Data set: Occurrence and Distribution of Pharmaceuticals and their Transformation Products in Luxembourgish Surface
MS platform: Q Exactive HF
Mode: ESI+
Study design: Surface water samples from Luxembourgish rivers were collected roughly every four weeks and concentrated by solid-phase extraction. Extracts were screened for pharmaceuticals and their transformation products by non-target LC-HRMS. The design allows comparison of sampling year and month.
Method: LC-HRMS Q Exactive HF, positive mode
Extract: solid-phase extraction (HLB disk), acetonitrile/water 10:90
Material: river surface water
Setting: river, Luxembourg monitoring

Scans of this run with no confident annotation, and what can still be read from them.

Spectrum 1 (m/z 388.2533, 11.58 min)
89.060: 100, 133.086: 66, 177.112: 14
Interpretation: [M+NH4]+ of C16H34O9, probably Octaethylene glycol, OCCOCCOCCOCCOCCOCCOCCOCCO. Class: Organooxygen compounds. Confidence 0.88.
Peaks:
  89.060 C4H9O2+
  133.086 C6H13O3+
  177.112 C8H17O4+
Candidates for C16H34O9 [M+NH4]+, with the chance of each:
  Octaethylene glycol, OCCOCCOCCOCCOCCOCCOCCOCCO: 88%
  not listed: 12%

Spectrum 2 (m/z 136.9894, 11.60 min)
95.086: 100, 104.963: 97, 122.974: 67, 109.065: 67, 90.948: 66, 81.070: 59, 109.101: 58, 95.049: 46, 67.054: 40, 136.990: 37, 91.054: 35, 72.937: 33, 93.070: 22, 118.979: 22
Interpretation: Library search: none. No confident formula. Losses from the precursor: H2O to 118.979, CH4O to 104.963, C2H6O to 90.948.

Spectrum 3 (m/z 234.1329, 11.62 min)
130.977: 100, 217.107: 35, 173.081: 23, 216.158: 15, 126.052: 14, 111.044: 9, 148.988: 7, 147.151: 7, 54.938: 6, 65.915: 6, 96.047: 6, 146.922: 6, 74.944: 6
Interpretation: Tentative composition C10H20NO5+. This ion alone may not settle the call.

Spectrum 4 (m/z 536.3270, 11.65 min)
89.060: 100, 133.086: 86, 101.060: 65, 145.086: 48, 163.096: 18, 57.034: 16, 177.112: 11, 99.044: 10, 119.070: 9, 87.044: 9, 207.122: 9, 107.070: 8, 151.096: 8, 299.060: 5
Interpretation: C22H50NO13+; most likely C22H46O13 as [M+NH4]+. No structure assigned. Confidence 0.87.
Peaks:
  57.034 C3H5O+
  87.044 C4H7O2+
  89.060 C4H9O2+
  99.044 C5H7O2+
  101.060 C5H9O2+
  107.070 C4H11O3+
  119.070 C5H11O3+
  133.086 C6H13O3+
  145.086 C7H13O3+
  151.096 C6H15O4+
  163.096 C7H15O4+
  177.112 C8H17O4+
  207.122 C9H19O5+
Candidates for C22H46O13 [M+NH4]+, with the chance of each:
  OCCOCCOCCOCCOCC(O)COCC(O)COCCOCCOCCOCCO (in silico): 9%
  OCCOCCOCCOCC(O)COCCOCCOCC(O)COCCOCCOCCO (in silico): 5%
  OCCOCC(COCCO)(COCCO)COCC(COCCO)(COCCO)COCCO: 3%
  not listed: 83%

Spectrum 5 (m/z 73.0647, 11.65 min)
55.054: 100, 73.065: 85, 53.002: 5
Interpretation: C4H9O+; most likely C4H8O as [M+H]+. No structure assigned. Class: Organooxygen compounds. Confidence 0.95.
Peaks:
  55.054 C4H7+
  73.065 C4H9O+ precursor
Candidates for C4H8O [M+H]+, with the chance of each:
  Butanone, CCC(C)=O: 47%
  2-methylpropanal, CC(C)C=O: 11%
  not listed: 42%

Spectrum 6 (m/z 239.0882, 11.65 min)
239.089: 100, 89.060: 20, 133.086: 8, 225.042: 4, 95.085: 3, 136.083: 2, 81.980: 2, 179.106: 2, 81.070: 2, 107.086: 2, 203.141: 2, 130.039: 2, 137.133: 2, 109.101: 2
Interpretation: C10H16NaO5+; most likely C10H16O5 as [M+Na]+. No structure assigned. A better scan would help confirm this. Confidence 0.85.
Peaks:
  81.070 C6H9+
  89.060 C4H9O2+
  95.085 C7H11+
  107.086 C8H11+
  109.101 C8H13+
  133.086 C6H13O3+
  239.089 C10H16NaO5+ precursor

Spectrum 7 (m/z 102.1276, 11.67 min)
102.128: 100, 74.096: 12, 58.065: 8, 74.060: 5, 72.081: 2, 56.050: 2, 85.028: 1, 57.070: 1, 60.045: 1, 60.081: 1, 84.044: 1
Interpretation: C6H16N+; most likely C6H15N as [M+H]+. No structure assigned. Class: Organonitrogen compounds. Confidence 0.90.
Peaks:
  57.070 C4H9+
  58.065 C3H8N+
  60.081 C3H10N+
  72.081 C4H10N+
  74.096 C4H12N+
  102.128 C6H16N+ precursor
Candidates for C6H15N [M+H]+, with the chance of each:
  Triethylamine, CCN(CC)CC: 56%
  not listed: 44%

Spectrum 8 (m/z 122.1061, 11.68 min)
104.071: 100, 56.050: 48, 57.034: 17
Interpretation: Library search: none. No confident formula.

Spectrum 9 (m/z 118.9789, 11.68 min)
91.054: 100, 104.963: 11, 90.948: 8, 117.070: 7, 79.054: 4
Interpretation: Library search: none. No confident formula.

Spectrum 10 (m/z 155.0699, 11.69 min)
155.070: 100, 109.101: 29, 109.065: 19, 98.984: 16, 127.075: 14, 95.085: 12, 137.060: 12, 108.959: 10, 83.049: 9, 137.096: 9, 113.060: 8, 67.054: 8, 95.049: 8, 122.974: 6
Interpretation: Tentative composition C8H11O3+. May be an in-source fragment. Confidence 0.87.
Peaks:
  67.054 C5H7+
  83.049 C5H7O+
  95.049 C6H7O+
  109.065 C7H9O+
  113.060 C6H9O2+
  127.075 C7H11O2+
  137.060 C8H9O2+
  155.070 C8H11O3+ precursor

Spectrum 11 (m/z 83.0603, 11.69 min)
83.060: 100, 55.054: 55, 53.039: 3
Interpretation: Ion formula C4H7N2+; adduct and structure open.

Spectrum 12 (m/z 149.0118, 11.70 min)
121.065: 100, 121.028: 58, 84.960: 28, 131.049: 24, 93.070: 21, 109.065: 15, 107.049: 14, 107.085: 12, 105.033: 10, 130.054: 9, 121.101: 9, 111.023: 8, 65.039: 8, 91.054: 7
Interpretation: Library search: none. No confident formula.

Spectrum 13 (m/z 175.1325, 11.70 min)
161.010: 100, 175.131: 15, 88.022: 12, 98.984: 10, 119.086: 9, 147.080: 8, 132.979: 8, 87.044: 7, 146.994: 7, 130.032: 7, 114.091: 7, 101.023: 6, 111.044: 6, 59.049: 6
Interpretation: Tentative composition C9H19O3+. This ion alone may not settle the call.

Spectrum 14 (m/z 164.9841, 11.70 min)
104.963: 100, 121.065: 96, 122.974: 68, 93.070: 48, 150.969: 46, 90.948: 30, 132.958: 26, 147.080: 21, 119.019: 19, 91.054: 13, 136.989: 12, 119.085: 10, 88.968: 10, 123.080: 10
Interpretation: Likely iron adduct ion: FeC3H9O4+. Confidence 0.97.

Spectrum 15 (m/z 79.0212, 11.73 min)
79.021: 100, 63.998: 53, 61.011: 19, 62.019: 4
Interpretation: [M+H]+ of C2H6OS: Dimethyl sulfoxide, C[S+](C)[O-]. Confidence 0.90.
Peaks:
  61.011 C2H5S+
  79.021 C2H7OS+ precursor
Candidates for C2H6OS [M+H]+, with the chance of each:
  Dimethyl sulfoxide, C[S+](C)[O-]: 90%
  not listed: 10%

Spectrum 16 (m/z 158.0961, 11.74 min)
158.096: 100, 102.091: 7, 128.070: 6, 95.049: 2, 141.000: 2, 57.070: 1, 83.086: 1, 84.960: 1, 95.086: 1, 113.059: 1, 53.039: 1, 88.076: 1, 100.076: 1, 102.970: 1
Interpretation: Tentative composition C11H12N+. A better scan would help confirm this.

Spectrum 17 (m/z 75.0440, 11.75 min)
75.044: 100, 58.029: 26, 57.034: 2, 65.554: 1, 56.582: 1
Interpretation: C3H7O2+; most likely C3H6O2 as [M+H]+. No structure assigned.

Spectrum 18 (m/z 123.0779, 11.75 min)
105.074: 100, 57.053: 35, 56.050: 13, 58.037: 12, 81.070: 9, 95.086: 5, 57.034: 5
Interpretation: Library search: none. No confident formula. Fragments with one fitting formula: 81.070 C6H9+, 56.050 C3H6N+.

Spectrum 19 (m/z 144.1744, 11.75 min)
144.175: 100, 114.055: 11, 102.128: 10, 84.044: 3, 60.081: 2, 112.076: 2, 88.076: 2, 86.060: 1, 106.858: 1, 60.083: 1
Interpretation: C9H22N+; most likely C9H21N as [M+H]+. No structure assigned.

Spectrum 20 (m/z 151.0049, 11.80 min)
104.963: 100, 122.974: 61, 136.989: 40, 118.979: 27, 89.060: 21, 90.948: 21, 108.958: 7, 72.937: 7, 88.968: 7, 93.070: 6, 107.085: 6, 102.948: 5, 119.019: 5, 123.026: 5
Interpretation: Reads as inorganic or metal-containing ion. Confidence 0.80.

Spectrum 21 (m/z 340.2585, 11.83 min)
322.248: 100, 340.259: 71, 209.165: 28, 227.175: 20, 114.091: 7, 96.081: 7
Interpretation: [M+H]+ of C18H33N3O3, probably O=C1CCCCCNC(=O)CCCCCNC(=O)CCCCCN1. Class: Lactams. Confidence 0.75.
Peaks:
  96.081 C6H10N+
  114.091 C6H12NO+
  209.165 C12H21N2O+
  227.175 C12H23N2O2+
  322.248 C18H32N3O2+
  340.259 C18H34N3O3+ precursor
Candidates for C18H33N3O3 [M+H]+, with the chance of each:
  O=C1CCCCCNC(=O)CCCCCNC(=O)CCCCCN1: 75%
  not listed: 25%

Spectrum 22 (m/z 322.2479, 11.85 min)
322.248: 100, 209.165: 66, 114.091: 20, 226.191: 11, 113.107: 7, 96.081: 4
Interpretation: Tentative composition C18H32N3O2+. Confidence 0.83.
Peaks:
  96.081 C6H10N+
  113.107 C6H13N2+
  114.091 C6H12NO+
  209.165 C12H21N2O+
  226.191 C12H24N3O+
  322.248 C18H32N3O2+ precursor

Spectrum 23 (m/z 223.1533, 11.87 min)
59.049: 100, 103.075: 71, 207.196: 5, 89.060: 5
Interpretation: [M+H]+ of C10H22O5; best candidate, uncertain: Tetraglyme, COCCOCCOCCOCCOC. Class: Organooxygen compounds. Confidence 0.64.
Peaks:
  59.049 C3H7O+
  89.060 C4H9O2+
  103.075 C5H11O2+
Candidates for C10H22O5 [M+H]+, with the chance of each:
  Tetraglyme, COCCOCCOCCOCCOC: 64%
  not listed: 36%

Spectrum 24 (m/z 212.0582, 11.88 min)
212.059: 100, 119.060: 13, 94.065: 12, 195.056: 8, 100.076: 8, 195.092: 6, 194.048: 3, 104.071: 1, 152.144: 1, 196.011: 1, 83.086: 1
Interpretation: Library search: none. Ranked ion formulas (unconfirmed): C9H11ClN3O+ (75% of fragment height); C8H11N3O2P+ (80% of fragment height). Losses from the precursor: H2O to 194.048. Fragments with one fitting formula: 119.060 C7H7N2+, 104.071 C4H10NO2+, 94.065 C6H8N+.

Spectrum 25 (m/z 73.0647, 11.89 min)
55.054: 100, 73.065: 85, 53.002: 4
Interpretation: C4H9O+; most likely C4H8O as [M+H]+. No structure assigned. Confidence 0.95.
Peaks:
  55.054 C4H7+
  73.065 C4H9O+ precursor
Candidates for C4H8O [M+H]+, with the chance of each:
  Butanone, CCC(C)=O: 47%
  2-methylpropanal, CC(C)C=O: 11%
  not listed: 42%

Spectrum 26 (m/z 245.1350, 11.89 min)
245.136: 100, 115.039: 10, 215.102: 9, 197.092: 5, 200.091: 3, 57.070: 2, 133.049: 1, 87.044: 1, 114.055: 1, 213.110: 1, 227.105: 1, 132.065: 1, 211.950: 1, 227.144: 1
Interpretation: Ion formula C10H22NaO5+; adduct and structure open. This ion alone may not settle the call.

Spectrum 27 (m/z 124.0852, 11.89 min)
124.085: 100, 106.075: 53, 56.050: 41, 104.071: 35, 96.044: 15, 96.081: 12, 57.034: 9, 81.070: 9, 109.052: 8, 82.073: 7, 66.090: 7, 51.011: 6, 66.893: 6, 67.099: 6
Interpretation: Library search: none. No confident formula. Losses from the precursor: H2O to 106.075. Fragments with one fitting formula: 96.081 C6H10N+, 81.070 C6H9+, 56.050 C3H6N+.

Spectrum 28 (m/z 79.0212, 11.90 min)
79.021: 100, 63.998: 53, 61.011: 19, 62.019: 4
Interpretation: [M+H]+ of C2H6OS: Dimethyl sulfoxide, C[S+](C)[O-]. Confidence 0.90.
Peaks:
  61.011 C2H5S+
  79.021 C2H7OS+ precursor
Candidates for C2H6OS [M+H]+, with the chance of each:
  Dimethyl sulfoxide, C[S+](C)[O-]: 90%
  not listed: 10%

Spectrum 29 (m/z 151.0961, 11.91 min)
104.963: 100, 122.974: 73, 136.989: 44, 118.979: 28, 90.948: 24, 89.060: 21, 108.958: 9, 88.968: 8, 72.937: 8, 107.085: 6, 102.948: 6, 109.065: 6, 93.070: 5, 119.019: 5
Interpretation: C6H15O4+; most likely C6H14O4 as [M+H]+. No structure assigned. Some main peaks are unassigned, so the spectrum may be mixed.
